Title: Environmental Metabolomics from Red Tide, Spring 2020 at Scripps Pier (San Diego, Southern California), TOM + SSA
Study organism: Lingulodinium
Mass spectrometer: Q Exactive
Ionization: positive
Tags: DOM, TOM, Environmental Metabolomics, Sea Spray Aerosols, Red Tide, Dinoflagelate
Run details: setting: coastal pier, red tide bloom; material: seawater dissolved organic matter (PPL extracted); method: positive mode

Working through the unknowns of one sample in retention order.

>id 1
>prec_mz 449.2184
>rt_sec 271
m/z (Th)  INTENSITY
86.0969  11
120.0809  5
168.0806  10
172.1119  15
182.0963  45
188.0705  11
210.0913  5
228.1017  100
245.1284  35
Ion formula probably C25H29N4O4+.
Fragment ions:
86.0969: C5H12N+
168.0806: C12H10N+
172.1119: C12H14N+
182.0963: C13H12N+
188.0705: C11H10NO2+
210.0913: C14H12NO+
228.1017: C14H14NO2+
245.1284: C14H17N2O2+

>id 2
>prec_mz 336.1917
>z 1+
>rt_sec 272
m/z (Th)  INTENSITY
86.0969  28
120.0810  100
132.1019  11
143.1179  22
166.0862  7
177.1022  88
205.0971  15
Tentatively Gly-Leu-Phe, CC(C)CC(NC(=O)CN)C(=O)NC(Cc1ccccc1)C(=O)O or a related isomer (C17H25N3O4, [M+H]+).
Candidates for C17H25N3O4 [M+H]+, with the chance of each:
Gly-Leu-Phe, CC(C)CC(NC(=O)CN)C(=O)NC(Cc1ccccc1)C(=O)O (0.29)
Gly-Phe-Leu, CC(C)CC(NC(=O)C(Cc1ccccc1)NC(=O)CN)C(=O)O (0.05)
Gly-Phe-Ile, CCC(C)C(NC(=O)C(Cc1ccccc1)NC(=O)CN)C(=O)O (0.05)
Gly-Ile-Phe, CCC(C)C(NC(=O)CN)C(=O)NC(Cc1ccccc1)C(=O)O (0.05)
other (0.56)
Fragment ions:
86.0969: C5H12N+
132.1019: C6H14NO2+
143.1179: C7H15N2O+
166.0862: C9H12NO2+
177.1022: C10H13N2O+
205.0971: C11H13N2O2+

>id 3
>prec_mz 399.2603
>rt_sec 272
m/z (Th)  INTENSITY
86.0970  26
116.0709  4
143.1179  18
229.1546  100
Tentatively Ile-Gly-Leu-Pro, CCC(C)C(N)C(=O)NCC(=O)NC(CC(C)C)C(=O)N1CCCC1C(=O)O or a related isomer (C19H34N4O5, [M+H]+).
Fragment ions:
86.0970: C5H12N+
116.0709: C5H10NO2+
143.1179: C7H15N2O+
229.1546: C11H21N2O3+

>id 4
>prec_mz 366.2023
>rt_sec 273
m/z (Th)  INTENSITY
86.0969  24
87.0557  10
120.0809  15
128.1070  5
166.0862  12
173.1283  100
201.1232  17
Tentatively Ser-Leu-Phe, CC(C)CC(NC(=O)C(N)CO)C(=O)NC(Cc1ccccc1)C(=O)O or a related isomer (C18H27N3O5, [M+H]+).
Candidates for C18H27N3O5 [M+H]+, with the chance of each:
Ser-Leu-Phe, CC(C)CC(NC(=O)C(N)CO)C(=O)NC(Cc1ccccc1)C(=O)O (0.26)
Ser-Ile-Phe, CCC(C)C(NC(=O)C(N)CO)C(=O)NC(Cc1ccccc1)C(=O)O (0.07)
other (0.67)
Fragment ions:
86.0969: C5H12N+
87.0557: C3H7N2O+
128.1070: C7H14NO+
166.0862: C9H12NO2+
173.1283: C8H17N2O2+
201.1232: C9H17N2O3+

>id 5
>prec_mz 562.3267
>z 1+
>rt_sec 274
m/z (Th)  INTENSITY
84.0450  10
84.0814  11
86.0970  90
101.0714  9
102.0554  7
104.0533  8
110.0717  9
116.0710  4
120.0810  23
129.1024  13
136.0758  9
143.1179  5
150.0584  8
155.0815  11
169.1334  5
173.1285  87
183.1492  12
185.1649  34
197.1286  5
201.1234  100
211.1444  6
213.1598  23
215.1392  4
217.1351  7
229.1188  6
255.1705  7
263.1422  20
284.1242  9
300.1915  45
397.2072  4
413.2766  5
Ion formula probably C25H48N5O7S+.
Fragment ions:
84.0450: C4H6NO+
84.0814: C5H10N+
86.0970: C5H12N+
101.0714: C4H9N2O+
102.0554: C4H8NO2+
104.0533: C4H10NS+
110.0717: C5H8N3+
116.0710: C5H10NO2+
136.0758: C8H10NO+
143.1179: C7H15N2O+
150.0584: C5H12NO2S+
155.0815: C7H11N2O2+
169.1334: C9H17N2O+
173.1285: C8H17N2O2+
183.1492: C10H19N2O+
185.1649: C10H21N2O+
197.1286: C10H17N2O2+
201.1234: C9H17N2O3+
211.1444: C11H19N2O2+
213.1598: C11H21N2O2+
215.1392: C10H19N2O3+
229.1188: C10H17N2O4+
255.1705: C13H23N2O3+
284.1242: C12H18N3O5+
413.2766: C20H37N4O5+

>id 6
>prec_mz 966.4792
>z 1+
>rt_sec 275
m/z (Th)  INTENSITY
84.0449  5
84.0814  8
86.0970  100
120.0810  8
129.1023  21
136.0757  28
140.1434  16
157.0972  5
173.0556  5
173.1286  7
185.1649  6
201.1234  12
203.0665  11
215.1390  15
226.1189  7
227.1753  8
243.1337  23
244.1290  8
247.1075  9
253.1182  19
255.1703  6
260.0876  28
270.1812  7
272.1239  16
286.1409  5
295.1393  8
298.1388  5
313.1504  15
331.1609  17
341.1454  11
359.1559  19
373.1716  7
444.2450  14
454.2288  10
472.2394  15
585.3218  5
Ion formula probably C43H68N9O16+.
Fragment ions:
84.0449: C4H6NO+
84.0814: C5H10N+
86.0970: C5H12N+
136.0757: C8H10NO+
140.1434: C9H18N+
157.0972: C7H13N2O2+
173.0556: C6H9N2O4+
173.1286: C8H17N2O2+
185.1649: C10H21N2O+
201.1234: C9H17N2O3+
203.0665: C7H11N2O5+
215.1390: C10H19N2O3+
226.1189: C10H16N3O3+
227.1753: C12H23N2O2+
243.1337: C11H19N2O4+
244.1290: C10H18N3O4+
247.1075: C13H15N2O3+
253.1182: C12H17N2O4+
255.1703: C13H23N2O3+
260.0876: C9H14N3O6+
270.1812: C13H24N3O3+
272.1239: C11H18N3O5+
295.1393: C12H23O8+

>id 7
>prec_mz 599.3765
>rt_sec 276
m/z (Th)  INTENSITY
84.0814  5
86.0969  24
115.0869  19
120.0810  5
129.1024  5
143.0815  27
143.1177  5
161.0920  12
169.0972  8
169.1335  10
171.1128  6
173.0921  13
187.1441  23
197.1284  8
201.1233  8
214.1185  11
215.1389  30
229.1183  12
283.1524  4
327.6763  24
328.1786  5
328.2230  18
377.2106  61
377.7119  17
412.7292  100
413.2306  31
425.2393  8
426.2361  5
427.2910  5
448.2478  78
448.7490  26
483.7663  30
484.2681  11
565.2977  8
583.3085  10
Likely formula C28H50N6O8 ([M+H]+, ion C28H51N6O8+). This scan alone may not settle the call.
Fragment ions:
84.0814: C5H10N+
86.0969: C5H12N+
115.0869: C5H11N2O+
143.0815: C6H11N2O2+
143.1177: C7H15N2O+
161.0920: C6H13N2O3+
169.0972: C8H13N2O2+
169.1335: C9H17N2O+
171.1128: C8H15N2O2+
173.0921: C7H13N2O3+
187.1441: C9H19N2O2+
197.1284: C10H17N2O2+
201.1233: C9H17N2O3+
214.1185: C9H16N3O3+
215.1389: C10H19N2O3+
229.1183: C10H17N2O4+
283.1524: C11H19N6O3+
328.2230: C16H30N3O4+
413.2306: C20H33N2O7+
425.2393: C20H33N4O6+
426.2361: C19H32N5O6+
427.2910: C21H39N4O5+
484.2681: C26H36N4O5+•

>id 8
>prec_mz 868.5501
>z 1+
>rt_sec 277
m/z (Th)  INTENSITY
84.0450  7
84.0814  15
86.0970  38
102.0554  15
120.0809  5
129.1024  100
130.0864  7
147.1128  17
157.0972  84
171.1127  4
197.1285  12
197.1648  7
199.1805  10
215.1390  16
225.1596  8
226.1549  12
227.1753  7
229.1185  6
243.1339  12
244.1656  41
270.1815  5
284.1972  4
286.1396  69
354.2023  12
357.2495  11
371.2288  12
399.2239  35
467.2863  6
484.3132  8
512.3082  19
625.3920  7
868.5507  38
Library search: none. No confident formula. Small ions: 157.0972 C7H13N2O2+, 147.1128 C6H15N2O2+, 130.0864 C6H12NO2+, 102.0554 C4H8NO2+, 86.0970 C5H12N+, 84.0814 C5H10N+, 84.0450 C4H6NO+. Often a marker: 86.0970 (leucine or isoleucine immonium), 84.0814 (lysine or pipecolate immonium); isomers are possible.

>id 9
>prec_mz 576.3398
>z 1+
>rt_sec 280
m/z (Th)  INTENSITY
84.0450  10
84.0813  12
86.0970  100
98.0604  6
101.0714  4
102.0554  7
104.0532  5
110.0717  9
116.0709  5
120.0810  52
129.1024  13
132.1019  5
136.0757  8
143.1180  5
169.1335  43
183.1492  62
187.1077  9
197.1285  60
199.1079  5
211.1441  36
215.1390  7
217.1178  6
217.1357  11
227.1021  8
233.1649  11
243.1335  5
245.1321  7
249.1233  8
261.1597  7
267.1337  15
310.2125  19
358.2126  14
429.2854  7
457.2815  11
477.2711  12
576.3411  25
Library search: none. No confident formula. Small ions: 169.1335 C9H17N2O+, 136.0757 C8H10NO+, 116.0709 C5H10NO2+, 110.0717 C5H8N3+, 102.0554 C4H8NO2+, 98.0604 C5H8NO+, 86.0970 C5H12N+, 84.0813 C5H10N+, 84.0450 C4H6NO+. Often a marker: 86.0970 (leucine or isoleucine immonium); isomers are possible.

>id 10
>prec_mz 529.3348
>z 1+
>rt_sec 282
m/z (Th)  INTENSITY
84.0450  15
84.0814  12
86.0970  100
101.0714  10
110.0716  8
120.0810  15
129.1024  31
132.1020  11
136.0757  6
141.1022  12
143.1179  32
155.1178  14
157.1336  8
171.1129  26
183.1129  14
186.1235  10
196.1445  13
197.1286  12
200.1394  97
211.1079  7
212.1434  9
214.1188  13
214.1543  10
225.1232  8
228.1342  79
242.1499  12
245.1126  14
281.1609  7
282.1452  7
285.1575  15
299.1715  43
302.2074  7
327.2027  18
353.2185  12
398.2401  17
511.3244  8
Ion formula probably C24H45N6O7+. The call may need more than this one scan.
Fragment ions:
84.0450: C4H6NO+
84.0814: C5H10N+
86.0970: C5H12N+
101.0714: C4H9N2O+
110.0716: C5H8N3+
132.1020: C6H14NO2+
136.0757: C8H10NO+
141.1022: C7H13N2O+
143.1179: C7H15N2O+
155.1178: C8H15N2O+
157.1336: C8H17N2O+
171.1129: C8H15N2O2+
183.1129: C9H15N2O2+
186.1235: C8H16N3O2+
196.1445: C10H18N3O+
197.1286: C10H17N2O2+
200.1394: C9H18N3O2+
211.1079: C10H15N2O3+
212.1434: C15H18N+
214.1188: C9H16N3O3+
225.1232: C11H17N2O3+
228.1342: C10H18N3O3+
242.1499: C11H20N3O3+
245.1126: C8H15N5O4+•
282.1452: C13H20N3O4+
285.1575: C14H23NO5+•
299.1715: C13H23N4O4+
302.2074: C14H28N3O4+
327.2027: C15H27N4O4+
353.2185: C17H29N4O4+
398.2401: C18H32N5O5+
511.3244: C24H43N6O6+ loss of H2O

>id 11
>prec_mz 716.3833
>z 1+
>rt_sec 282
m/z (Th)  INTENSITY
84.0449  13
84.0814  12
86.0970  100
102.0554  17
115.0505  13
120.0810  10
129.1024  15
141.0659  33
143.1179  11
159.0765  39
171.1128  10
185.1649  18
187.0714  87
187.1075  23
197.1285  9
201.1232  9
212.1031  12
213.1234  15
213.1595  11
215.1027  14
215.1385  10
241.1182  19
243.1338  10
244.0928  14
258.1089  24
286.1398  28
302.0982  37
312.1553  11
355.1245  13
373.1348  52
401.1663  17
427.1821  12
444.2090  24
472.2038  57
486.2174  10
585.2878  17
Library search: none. No confident formula. Small ions: 171.1128 C8H15N2O2+, 159.0765 C6H11N2O3+, 143.1179 C7H15N2O+, 141.0659 C6H9N2O2+, 115.0505 C4H7N2O2+, 102.0554 C4H8NO2+, 86.0970 C5H12N+, 84.0814 C5H10N+, 84.0449 C4H6NO+. Often a marker: 86.0970 (leucine or isoleucine immonium); isomers are possible.

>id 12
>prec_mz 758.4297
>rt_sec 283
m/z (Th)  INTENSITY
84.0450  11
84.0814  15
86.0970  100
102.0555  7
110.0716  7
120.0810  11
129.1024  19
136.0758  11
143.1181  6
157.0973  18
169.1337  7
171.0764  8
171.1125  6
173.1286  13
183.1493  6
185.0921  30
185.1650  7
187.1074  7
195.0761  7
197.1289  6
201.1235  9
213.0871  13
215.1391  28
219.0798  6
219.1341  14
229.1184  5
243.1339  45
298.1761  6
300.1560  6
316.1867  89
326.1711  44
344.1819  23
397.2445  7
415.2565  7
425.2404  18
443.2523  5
Likely formula C34H59N7O12 ([M+H]+, ion C34H60N7O12+). This scan alone may not settle the call.
Fragment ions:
84.0450: C4H6NO+
84.0814: C5H10N+
86.0970: C5H12N+
102.0555: C4H8NO2+
110.0716: C5H8N3+
136.0758: C8H10NO+
143.1181: C7H15N2O+
157.0973: C7H13N2O2+
169.1337: C9H17N2O+
171.0764: C7H11N2O3+
171.1125: C8H15N2O2+
173.1286: C8H17N2O2+
183.1493: C10H19N2O+
185.0921: C8H13N2O3+
185.1650: C10H21N2O+
187.1074: C8H15N2O3+
195.0761: C9H11N2O3+
197.1289: C10H17N2O2+
201.1235: C9H17N2O3+
213.0871: C9H13N2O4+
215.1391: C10H19N2O3+
219.1341: C9H19N2O4+
229.1184: C10H17N2O4+
243.1339: C11H19N2O4+
298.1761: C14H24N3O4+
300.1560: C13H22N3O5+
316.1867: C14H26N3O5+
326.1711: C15H24N3O5+
344.1819: C15H26N3O6+
415.2565: C19H35N4O6+

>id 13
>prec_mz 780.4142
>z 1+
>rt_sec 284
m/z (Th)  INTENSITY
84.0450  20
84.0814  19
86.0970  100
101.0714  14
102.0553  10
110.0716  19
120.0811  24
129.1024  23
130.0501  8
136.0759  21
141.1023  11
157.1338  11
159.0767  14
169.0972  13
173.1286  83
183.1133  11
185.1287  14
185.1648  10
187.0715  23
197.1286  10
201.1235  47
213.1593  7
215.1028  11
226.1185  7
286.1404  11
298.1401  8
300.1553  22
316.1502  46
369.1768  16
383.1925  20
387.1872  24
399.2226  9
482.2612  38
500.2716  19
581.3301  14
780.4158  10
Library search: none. No confident formula. Small ions: 173.1286 C8H17N2O2+, 169.0972 C8H13N2O2+, 159.0767 C6H11N2O3+, 157.1338 C8H17N2O+, 141.1023 C7H13N2O+, 136.0759 C8H10NO+, 130.0501 C5H8NO3+, 110.0716 C5H8N3+, 102.0553 C4H8NO2+, 101.0714 C4H9N2O+, 86.0970 C5H12N+, 84.0814 C5H10N+, 84.0450 C4H6NO+. Often a marker: 136.0759 (tyrosine immonium), 110.0716 (histidine immonium), 86.0970 (leucine or isoleucine immonium); isomers are possible.

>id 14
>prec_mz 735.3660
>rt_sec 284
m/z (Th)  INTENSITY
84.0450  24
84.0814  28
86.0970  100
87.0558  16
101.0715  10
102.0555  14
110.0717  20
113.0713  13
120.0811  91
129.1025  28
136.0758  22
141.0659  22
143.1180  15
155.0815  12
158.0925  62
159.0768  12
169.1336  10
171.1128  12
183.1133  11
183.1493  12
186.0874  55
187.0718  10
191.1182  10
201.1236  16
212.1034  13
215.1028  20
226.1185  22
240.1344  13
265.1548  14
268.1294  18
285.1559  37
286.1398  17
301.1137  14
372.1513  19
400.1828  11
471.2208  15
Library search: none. No confident formula. Small ions: 171.1128 C8H15N2O2+, 169.1336 C9H17N2O+, 159.0768 C6H11N2O3+, 158.0925 C6H12N3O2+, 155.0815 C7H11N2O2+, 143.1180 C7H15N2O+, 141.0659 C6H9N2O2+, 136.0758 C8H10NO+, 113.0713 C5H9N2O+, 110.0717 C5H8N3+, 102.0555 C4H8NO2+, 101.0715 C4H9N2O+, 87.0558 C3H7N2O+, 86.0970 C5H12N+, 84.0814 C5H10N+, 84.0450 C4H6NO+. Often a marker: 136.0758 (tyrosine immonium), 110.0717 (histidine immonium), 86.0970 (leucine or isoleucine immonium); isomers are possible.

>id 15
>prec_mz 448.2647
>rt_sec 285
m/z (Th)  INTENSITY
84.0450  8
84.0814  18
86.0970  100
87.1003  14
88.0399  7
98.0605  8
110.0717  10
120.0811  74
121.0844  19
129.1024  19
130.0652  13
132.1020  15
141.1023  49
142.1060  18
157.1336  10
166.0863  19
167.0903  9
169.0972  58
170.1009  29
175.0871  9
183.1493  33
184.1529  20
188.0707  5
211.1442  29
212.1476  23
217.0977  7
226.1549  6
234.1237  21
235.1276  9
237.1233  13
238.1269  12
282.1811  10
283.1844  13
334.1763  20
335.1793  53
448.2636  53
Ion formula probably C23H35N4O5+. The selected precursor is its M+1 isotope peak.

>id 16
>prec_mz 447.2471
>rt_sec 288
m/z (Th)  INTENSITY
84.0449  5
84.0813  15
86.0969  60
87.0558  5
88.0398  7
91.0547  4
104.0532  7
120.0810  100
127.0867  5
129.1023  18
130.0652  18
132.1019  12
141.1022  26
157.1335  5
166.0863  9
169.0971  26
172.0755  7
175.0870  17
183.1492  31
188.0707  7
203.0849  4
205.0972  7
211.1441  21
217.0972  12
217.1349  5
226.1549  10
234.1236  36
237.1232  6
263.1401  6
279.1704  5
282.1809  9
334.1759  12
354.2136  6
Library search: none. No confident formula. Small ions: 169.0971 C8H13N2O2+, 157.1335 C8H17N2O+, 141.1022 C7H13N2O+, 132.1019 C6H14NO2+, 130.0652 C9H8N+, 127.0867 C6H11N2O+, 88.0398 C3H6NO2+, 86.0969 C5H12N+, 84.0813 C5H10N+. Often a marker: 130.0652 (indole methylene), 86.0969 (leucine or isoleucine immonium); isomers are possible.
